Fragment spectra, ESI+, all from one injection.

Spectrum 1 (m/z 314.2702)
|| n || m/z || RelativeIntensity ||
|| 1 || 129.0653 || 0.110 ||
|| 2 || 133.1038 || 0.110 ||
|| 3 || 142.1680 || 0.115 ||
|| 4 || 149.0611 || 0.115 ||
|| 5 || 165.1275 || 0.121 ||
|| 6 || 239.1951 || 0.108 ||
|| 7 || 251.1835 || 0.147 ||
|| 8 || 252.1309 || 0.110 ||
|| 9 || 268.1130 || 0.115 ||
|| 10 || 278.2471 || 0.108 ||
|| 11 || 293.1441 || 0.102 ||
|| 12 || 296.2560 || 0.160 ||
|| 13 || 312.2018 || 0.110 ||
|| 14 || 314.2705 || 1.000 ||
Precursor loses 2 H2O to 278.2471. Fragment formulas: 278.2471 C18H32NO+, 165.1275 C11H17O+. Composition C18H36NO3+; not identified further. It comes off at 5.2 min.

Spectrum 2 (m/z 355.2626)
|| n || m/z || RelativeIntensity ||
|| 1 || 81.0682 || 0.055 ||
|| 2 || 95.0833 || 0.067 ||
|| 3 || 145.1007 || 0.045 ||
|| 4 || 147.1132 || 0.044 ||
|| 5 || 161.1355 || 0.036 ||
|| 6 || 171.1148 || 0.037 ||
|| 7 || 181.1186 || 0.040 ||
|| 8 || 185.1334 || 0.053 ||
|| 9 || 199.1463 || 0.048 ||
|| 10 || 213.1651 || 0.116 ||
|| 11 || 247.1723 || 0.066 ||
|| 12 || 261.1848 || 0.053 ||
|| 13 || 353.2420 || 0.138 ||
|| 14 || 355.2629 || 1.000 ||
Best ion formula, uncertain: C24H35O2+. It comes off at 4.6 min.

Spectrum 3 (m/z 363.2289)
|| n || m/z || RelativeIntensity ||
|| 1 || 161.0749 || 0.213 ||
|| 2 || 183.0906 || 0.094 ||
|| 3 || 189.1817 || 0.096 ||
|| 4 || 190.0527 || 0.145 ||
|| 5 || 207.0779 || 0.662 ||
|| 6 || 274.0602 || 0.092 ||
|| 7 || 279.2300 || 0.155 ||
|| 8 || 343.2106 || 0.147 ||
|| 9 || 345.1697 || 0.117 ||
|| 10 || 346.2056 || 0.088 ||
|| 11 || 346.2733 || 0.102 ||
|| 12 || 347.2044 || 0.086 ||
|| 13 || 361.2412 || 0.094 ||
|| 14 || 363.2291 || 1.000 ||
Best ion formula, uncertain: C20H31N2O4+. A better scan would help confirm this. It comes off at 5.4 min.

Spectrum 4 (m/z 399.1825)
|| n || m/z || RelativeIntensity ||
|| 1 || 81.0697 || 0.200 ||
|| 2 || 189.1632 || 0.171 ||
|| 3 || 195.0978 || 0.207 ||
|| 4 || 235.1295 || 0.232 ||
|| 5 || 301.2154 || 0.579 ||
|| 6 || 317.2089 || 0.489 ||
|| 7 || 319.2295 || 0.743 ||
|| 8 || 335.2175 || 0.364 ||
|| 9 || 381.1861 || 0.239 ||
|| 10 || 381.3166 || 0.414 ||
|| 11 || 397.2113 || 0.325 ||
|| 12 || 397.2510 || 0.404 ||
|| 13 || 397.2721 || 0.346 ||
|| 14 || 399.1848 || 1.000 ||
By mass alone: 81.0697 C6H9+. Formula: undetermined. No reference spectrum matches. It comes off at 5.0 min.

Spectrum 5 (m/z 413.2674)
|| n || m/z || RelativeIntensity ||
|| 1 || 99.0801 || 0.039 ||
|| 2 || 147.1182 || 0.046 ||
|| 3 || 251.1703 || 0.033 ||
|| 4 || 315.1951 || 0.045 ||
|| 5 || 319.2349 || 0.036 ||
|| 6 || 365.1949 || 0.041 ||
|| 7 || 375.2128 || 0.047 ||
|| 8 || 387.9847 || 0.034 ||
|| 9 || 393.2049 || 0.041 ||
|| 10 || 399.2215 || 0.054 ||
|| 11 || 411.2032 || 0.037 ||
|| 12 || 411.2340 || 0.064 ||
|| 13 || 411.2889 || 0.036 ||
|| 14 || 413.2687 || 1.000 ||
Best ion formula, uncertain: C24H38NaO4+. It comes off at 4.7 min.

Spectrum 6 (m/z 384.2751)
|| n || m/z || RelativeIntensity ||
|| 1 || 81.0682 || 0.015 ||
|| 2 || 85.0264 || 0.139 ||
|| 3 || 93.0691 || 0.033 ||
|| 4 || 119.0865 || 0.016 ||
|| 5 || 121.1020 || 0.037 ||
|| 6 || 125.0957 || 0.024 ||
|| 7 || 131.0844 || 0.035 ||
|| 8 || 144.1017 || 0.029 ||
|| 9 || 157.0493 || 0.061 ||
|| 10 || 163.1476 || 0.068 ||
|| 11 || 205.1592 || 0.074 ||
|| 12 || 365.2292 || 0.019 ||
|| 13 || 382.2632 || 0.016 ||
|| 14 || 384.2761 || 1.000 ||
Best ion formula, uncertain: C21H38NO5+. Likely class: Fatty Acyls. It comes off at 5.1 min.

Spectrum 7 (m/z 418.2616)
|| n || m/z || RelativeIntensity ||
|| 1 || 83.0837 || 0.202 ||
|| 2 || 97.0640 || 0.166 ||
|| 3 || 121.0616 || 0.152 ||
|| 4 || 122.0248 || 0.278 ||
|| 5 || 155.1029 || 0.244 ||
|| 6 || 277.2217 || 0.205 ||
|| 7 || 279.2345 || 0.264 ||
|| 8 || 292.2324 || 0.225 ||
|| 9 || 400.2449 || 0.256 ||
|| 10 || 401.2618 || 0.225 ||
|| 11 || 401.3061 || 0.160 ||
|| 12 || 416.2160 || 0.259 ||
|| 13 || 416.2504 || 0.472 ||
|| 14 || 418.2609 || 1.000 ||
Best ion formula, uncertain: C21H40NO5S+. A better scan would help confirm this. It comes off at 5.2 min.

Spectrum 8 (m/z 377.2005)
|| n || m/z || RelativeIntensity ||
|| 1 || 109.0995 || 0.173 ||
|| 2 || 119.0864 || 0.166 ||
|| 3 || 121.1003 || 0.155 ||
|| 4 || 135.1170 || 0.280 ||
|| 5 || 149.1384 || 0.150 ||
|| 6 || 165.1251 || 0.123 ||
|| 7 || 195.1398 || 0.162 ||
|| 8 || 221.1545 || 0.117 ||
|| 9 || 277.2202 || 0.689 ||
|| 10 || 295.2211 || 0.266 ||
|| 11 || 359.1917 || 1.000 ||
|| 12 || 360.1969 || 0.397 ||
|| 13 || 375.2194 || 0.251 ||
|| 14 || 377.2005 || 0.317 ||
Best ion formula, uncertain: C21H30ClN2O2+. A better scan would help confirm this. It comes off at 5.0 min.

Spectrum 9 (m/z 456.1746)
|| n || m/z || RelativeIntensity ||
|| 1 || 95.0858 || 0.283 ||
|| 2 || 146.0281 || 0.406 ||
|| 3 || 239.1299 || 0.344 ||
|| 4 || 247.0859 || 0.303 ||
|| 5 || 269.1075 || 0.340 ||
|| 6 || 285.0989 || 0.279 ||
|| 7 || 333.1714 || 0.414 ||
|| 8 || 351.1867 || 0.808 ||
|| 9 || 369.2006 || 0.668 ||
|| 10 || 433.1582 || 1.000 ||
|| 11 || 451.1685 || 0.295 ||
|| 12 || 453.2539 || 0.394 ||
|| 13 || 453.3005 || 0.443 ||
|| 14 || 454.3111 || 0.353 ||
By mass alone: 95.0858 C7H11+. Formula: undetermined. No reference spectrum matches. It comes off at 5.0 min.

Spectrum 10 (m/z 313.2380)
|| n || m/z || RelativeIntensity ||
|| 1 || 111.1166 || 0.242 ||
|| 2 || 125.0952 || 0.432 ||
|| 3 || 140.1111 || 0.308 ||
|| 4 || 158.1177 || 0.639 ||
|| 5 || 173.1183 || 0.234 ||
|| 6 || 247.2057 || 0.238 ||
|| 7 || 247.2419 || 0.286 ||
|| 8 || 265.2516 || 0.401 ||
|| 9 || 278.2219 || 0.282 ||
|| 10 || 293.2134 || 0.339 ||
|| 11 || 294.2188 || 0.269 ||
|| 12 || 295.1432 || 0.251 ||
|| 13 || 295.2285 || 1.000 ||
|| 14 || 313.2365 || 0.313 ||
Peaks explained: 295.2285 C18H31O3+, 247.2057 C17H27O+, 125.0952 C8H13O+, 111.1166 C8H15+. Composition C18H33O4+; not identified further. It comes off at 5.4 min.

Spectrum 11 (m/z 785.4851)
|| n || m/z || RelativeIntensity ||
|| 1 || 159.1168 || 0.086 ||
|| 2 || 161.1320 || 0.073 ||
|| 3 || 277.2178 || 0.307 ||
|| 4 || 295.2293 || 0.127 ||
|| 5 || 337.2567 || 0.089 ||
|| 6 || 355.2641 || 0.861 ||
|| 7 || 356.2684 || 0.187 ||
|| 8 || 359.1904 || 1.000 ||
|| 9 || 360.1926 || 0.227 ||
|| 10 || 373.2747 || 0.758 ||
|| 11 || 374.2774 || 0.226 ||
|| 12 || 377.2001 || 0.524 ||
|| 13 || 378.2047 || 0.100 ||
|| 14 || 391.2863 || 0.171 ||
By mass alone: 161.1320 C12H17+, 159.1168 C12H15+. Formula: undetermined. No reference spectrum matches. It comes off at 5.1 min.

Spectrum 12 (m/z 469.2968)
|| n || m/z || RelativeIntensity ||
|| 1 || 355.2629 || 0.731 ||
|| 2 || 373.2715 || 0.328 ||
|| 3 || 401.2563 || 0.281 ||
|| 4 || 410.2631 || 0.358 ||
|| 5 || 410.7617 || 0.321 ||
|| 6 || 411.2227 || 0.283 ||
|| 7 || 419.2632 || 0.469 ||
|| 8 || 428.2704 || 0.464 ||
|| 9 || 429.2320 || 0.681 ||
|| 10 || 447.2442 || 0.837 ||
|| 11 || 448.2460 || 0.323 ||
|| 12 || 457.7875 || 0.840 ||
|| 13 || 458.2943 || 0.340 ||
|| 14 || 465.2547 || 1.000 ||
Formula: undetermined. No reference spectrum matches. It comes off at 5.1 min.

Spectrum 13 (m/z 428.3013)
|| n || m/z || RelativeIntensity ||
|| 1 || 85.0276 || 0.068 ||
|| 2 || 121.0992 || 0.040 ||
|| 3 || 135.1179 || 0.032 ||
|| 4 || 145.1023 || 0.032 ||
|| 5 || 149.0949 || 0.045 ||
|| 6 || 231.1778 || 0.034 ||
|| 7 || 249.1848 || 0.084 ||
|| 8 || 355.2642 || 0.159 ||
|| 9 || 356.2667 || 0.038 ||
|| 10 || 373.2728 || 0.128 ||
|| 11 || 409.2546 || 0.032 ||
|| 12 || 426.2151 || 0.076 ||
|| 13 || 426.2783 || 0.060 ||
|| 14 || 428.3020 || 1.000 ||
Best ion formula, uncertain: C23H42NO6+. A better scan would help confirm this. It comes off at 5.3 min.

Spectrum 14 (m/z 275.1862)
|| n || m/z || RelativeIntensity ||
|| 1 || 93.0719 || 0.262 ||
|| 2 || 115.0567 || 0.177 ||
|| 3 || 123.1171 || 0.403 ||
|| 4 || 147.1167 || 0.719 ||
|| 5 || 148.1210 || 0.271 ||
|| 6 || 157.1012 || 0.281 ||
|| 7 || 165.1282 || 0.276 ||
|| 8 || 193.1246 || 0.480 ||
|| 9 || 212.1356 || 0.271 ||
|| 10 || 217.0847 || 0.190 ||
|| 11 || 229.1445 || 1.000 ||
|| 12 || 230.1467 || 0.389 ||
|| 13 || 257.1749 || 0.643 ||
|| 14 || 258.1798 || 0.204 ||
Precursor loses H2O to 257.1749, C2H6O to 229.1445. Peaks explained: 229.1445 C12H21O4+, 147.1167 C11H15+. Best ion formula, uncertain: C14H27O5+. Some main peaks are unassigned, so the spectrum may be mixed. It comes off at 5.0 min.

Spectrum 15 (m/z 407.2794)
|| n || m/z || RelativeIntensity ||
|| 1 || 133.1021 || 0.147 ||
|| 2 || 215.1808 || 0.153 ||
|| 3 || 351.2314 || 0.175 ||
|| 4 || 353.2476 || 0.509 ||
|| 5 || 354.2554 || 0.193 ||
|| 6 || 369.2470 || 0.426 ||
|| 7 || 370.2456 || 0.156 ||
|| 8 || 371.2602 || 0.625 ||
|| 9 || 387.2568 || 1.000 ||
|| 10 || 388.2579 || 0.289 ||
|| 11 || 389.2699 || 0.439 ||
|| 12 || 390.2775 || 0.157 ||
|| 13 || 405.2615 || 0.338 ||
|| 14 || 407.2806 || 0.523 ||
Precursor loses H2O to 389.2699, 3 H2O to 353.2476. Fragments: 371.2602 C24H35O3+, 353.2476 C24H33O2+. C24H39O5+; most likely C24H38O5 as [M+H]+. No structure assigned. It comes off at 4.8 min.

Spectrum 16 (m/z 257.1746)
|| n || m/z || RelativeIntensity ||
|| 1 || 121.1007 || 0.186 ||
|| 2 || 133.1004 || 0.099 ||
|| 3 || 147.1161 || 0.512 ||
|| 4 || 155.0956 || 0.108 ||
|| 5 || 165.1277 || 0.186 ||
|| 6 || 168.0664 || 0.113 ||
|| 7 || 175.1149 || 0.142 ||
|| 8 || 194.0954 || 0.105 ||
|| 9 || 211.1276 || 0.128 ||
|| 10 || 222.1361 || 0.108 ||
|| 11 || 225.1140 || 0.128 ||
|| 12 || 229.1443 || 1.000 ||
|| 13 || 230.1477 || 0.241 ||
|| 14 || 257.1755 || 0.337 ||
Main product ions: 229.1443 C12H21O4+, 147.1161 C11H15+. Best ion formula, uncertain: C14H25O4+. It comes off at 4.9 min.
Structure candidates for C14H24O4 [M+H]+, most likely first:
ethyl 5-heptyl-2-oxooxolane-3-carboxylate, CCCCCCCC1CC(C(=O)OCC)C(=O)O1 4%
CCOC(=O)C1C(C)(CC(C)C)OC(=O)C1(C)C 4%
ethyl 2,5,8-trimethyl-4,7-dioxononanoate, CCOC(=O)C(C)CC(=O)C(C)CC(=O)C(C)C 3%
other 89%

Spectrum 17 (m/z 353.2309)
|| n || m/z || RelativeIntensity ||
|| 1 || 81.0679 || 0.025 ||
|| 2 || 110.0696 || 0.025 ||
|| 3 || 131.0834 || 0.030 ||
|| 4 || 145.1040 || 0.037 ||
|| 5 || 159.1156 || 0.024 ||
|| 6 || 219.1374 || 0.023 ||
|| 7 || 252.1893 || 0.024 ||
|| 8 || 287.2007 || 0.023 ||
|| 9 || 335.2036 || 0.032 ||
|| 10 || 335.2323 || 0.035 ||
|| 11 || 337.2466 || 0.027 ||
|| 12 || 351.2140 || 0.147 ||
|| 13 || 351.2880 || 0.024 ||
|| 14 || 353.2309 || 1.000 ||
Best ion formula, uncertain: C20H33O5+. A better scan would help confirm this. It comes off at 4.9 min.

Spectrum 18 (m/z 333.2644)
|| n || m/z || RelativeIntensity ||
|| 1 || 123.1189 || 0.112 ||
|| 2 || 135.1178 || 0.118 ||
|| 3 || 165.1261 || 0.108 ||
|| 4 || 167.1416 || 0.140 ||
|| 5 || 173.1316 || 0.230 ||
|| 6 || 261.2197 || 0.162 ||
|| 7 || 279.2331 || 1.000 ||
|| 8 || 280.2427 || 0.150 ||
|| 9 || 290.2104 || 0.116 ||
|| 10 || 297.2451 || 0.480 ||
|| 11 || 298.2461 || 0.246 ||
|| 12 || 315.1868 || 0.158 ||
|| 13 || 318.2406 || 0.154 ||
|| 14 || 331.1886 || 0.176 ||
Precursor loses 3 H2O to 279.2331. Best ion formula, uncertain: C18H37O5+. A better scan would help confirm this. It comes off at 5.2 min.

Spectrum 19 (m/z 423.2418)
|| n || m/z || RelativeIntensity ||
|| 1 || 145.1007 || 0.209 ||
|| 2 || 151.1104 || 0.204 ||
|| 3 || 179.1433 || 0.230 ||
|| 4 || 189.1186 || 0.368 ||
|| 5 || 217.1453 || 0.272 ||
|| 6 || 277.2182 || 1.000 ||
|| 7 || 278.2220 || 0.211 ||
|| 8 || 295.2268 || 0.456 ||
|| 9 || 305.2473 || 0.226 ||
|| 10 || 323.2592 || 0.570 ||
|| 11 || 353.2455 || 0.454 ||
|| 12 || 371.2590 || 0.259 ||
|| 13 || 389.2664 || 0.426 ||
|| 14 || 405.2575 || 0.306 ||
Best ion formula, uncertain: C20H39O7S+. A better scan would help confirm this. It comes off at 5.2 min.

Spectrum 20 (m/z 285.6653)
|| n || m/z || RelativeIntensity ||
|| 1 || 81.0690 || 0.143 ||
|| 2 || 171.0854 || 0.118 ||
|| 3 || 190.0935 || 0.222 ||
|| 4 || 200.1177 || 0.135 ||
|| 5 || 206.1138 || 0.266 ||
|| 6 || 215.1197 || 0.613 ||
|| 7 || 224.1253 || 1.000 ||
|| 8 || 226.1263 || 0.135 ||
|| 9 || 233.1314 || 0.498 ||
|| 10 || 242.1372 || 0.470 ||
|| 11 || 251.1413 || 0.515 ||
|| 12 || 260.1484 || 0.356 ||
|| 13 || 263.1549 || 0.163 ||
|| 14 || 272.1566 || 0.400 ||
Formula: undetermined. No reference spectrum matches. It comes off at 5.1 min.

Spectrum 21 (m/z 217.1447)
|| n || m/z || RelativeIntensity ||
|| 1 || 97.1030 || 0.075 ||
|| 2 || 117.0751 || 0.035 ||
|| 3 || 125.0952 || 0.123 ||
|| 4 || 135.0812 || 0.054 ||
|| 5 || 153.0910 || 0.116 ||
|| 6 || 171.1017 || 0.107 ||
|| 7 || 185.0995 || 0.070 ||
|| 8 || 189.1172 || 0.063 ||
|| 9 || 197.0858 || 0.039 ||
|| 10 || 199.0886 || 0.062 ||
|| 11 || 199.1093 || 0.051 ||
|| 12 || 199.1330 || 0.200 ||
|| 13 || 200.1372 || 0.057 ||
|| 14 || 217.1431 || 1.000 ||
Precursor loses H2O to 199.1330, C2H6O to 171.1017. Fragment formulas: 199.1330 C11H19O3+, 125.0952 C8H13O+. Tentatively azelaic acid monoethyl ester, CCOC(=O)CCCCCCCC(=O)O (C11H20O4, [M+H]+). It comes off at 5.0 min.

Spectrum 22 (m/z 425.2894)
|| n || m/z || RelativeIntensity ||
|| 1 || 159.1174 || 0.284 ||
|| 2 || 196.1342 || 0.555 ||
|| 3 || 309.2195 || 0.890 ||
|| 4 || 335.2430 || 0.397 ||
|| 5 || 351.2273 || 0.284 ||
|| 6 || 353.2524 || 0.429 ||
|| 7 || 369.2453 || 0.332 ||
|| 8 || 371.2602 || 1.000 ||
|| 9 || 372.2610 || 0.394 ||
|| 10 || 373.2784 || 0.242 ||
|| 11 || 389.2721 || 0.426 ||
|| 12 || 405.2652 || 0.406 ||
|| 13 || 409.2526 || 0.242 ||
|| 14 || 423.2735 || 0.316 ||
Fragments: 371.2602 C24H35O3+, 309.2195 C22H29O+. Best ion formula, uncertain: C24H41O6+. It comes off at 4.8 min.

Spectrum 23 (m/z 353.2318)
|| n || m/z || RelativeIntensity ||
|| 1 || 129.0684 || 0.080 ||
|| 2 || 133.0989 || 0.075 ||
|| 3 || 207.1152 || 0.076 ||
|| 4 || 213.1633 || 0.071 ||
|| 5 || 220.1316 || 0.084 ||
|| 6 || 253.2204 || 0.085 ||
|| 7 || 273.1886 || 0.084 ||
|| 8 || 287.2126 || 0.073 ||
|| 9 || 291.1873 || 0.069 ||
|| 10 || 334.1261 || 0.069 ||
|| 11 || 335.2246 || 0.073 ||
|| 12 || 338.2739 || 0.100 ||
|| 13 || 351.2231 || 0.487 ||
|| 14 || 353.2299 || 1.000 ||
Best ion formula, uncertain: C20H33O5+. A better scan would help confirm this. It comes off at 5.4 min.

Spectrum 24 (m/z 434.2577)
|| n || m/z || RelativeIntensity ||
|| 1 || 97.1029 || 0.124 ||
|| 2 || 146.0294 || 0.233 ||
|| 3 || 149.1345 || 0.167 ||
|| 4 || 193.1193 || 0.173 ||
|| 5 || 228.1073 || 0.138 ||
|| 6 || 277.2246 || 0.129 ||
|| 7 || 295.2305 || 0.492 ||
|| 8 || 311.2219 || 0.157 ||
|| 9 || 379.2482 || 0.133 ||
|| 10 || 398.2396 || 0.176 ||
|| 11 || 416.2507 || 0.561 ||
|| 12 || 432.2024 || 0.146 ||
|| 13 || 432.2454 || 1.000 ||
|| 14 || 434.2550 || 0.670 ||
Formula: undetermined. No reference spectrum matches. It comes off at 4.8 min.

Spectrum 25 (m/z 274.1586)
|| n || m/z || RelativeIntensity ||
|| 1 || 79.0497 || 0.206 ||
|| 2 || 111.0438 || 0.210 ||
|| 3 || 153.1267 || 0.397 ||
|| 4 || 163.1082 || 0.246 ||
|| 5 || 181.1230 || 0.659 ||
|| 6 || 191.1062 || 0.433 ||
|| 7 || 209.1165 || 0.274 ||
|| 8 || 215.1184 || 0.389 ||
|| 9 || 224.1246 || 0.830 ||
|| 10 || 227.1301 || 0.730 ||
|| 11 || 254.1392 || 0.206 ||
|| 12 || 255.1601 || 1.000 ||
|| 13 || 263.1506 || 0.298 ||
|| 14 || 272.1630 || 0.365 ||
Formula: undetermined. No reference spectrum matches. It comes off at 5.3 min.

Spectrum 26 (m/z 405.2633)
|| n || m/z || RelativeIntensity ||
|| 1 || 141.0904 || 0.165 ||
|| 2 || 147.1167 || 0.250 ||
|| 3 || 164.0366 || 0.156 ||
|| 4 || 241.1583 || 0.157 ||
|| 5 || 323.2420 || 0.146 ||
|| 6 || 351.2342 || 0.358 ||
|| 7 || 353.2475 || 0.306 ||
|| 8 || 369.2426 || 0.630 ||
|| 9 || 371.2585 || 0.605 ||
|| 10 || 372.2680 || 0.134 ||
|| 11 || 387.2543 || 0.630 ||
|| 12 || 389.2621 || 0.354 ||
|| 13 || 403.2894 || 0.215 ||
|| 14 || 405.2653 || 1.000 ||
Precursor loses 2 H2O to 369.2426. Peaks explained: 387.2543 C24H35O4+, 369.2426 C24H33O3+, 351.2342 C24H31O2+. Composition C24H37O5+; not identified further. It comes off at 5.0 min.

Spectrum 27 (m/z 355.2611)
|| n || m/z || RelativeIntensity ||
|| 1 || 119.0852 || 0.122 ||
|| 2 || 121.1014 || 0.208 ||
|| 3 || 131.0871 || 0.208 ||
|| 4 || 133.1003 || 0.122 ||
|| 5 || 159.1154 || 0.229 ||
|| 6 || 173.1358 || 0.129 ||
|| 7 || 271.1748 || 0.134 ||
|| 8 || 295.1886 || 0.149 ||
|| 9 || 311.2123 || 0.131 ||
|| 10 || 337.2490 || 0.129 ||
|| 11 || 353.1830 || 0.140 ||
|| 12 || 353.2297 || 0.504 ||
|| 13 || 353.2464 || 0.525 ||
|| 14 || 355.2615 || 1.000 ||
Precursor loses H2O to 337.2490. Best ion formula, uncertain: C24H35O2+. May be an in-source fragment. It comes off at 5.3 min.

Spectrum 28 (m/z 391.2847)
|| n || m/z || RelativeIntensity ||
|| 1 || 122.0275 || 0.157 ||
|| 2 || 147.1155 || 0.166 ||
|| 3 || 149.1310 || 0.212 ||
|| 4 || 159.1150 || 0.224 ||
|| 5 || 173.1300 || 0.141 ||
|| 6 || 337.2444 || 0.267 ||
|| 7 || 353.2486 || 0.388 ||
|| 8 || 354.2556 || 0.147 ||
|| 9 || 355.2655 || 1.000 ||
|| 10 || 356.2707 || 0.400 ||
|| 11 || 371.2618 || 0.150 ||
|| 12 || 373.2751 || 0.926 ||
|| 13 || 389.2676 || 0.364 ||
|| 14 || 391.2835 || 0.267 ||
Precursor loses H2O to 373.2751. Main product ions: 373.2751 C24H37O3+, 355.2655 C24H35O2+. Composition C24H39O4+; not identified further. It comes off at 4.9 min.

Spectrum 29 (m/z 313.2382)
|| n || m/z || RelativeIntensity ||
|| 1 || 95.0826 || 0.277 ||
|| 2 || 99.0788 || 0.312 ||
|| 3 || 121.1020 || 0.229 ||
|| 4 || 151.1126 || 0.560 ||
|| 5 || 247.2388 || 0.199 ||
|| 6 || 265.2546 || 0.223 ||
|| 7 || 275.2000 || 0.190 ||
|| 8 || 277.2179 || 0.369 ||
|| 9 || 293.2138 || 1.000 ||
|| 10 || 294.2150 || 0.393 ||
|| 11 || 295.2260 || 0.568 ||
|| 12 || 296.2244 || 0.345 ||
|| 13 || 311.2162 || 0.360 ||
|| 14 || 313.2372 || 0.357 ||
Precursor loses H2O to 295.2260, 2 H2O to 277.2179. Assigned ions: 295.2260 C18H31O3+, 277.2179 C18H29O2+, 151.1126 C10H15O+, 121.1020 C9H13+. C18H33O4+; most likely C18H32O4 as [M+H]+. No structure assigned. It comes off at 4.6 min.

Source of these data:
Sample origin: Mus musculus
MS platform: maXis
Method: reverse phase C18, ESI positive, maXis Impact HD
Extract: ethanol-water (9:1)
Time: 11 months
Antibiotics: none
Material: feces
Health: obese no IgA
Genotype: Iga knockout
Treatment: high-fat diet
Strain: C57Bl/6
Study: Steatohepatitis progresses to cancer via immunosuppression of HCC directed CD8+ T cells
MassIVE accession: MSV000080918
